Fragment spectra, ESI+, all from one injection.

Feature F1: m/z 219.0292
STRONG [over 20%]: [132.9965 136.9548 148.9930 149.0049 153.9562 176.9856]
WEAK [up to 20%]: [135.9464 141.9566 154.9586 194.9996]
Likely inorganic or metal-containing ion. A better scan would help confirm this. RT 18.2 min.

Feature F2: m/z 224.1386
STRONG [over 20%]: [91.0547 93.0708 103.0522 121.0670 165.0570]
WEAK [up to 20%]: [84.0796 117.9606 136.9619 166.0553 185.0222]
Low-mass fragments fit 93.0708 C7H9+, 84.0796 C5H10N+. RT 18.3 min.

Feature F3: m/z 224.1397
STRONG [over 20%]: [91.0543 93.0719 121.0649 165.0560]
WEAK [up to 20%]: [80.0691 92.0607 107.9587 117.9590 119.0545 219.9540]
Low-mass fragments fit 93.0719 C7H9+. RT 18.4 min.

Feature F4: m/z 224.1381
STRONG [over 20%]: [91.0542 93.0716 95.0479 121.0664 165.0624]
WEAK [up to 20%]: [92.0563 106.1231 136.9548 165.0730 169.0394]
Neutral losses: C3H9N to 165.0624. RT 18.5 min.

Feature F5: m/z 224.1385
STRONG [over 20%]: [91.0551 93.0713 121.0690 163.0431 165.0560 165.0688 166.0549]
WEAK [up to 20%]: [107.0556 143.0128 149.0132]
Low-mass fragments fit 93.0713 C7H9+. RT 18.6 min.

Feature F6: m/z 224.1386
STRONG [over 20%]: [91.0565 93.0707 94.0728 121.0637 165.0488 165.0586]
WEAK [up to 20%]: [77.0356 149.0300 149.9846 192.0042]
Low-mass fragments fit 93.0707 C7H9+. RT 18.8 min.

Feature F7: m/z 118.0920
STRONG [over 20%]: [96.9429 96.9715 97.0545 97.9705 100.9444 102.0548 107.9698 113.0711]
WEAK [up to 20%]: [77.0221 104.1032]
No annotation. RT 18.8 min.

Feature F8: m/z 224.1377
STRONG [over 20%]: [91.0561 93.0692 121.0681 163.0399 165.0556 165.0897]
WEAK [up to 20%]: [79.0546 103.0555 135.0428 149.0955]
No confident match or formula. RT 18.8 min.

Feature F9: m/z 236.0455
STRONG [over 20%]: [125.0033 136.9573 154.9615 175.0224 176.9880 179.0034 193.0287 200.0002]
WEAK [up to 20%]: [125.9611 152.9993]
No confident match or formula. RT 19.0 min.

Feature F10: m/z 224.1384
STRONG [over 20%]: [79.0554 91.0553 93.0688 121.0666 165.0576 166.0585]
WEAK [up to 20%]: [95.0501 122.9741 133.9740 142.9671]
Low-mass fragments fit 79.0554 C6H7+. RT 19.0 min.

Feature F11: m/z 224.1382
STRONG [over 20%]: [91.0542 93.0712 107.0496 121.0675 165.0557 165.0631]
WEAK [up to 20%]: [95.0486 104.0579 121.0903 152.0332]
Neutral losses: C3H9N to 165.0631. Low-mass fragments fit 93.0712 C7H9+. RT 19.2 min.

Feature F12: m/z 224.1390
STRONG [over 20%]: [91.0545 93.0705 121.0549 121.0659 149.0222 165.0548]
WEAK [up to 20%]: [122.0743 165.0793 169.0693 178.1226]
Low-mass fragments fit 93.0705 C7H9+. RT 19.4 min.

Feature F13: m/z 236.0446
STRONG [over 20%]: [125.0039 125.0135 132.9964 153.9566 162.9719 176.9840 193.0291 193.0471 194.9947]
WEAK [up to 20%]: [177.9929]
No annotation. RT 19.5 min.

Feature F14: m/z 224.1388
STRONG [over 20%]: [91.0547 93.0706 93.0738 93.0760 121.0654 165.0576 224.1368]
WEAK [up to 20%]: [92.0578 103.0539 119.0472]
Low-mass fragments fit 93.0706 C7H9+. RT 19.7 min.

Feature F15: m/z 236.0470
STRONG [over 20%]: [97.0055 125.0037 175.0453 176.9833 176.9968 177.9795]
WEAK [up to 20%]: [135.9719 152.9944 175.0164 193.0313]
Not annotated. RT 19.7 min.

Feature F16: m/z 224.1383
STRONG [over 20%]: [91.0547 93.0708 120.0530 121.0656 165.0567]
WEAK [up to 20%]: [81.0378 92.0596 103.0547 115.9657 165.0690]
Low-mass fragments fit 93.0708 C7H9+. RT 19.9 min.
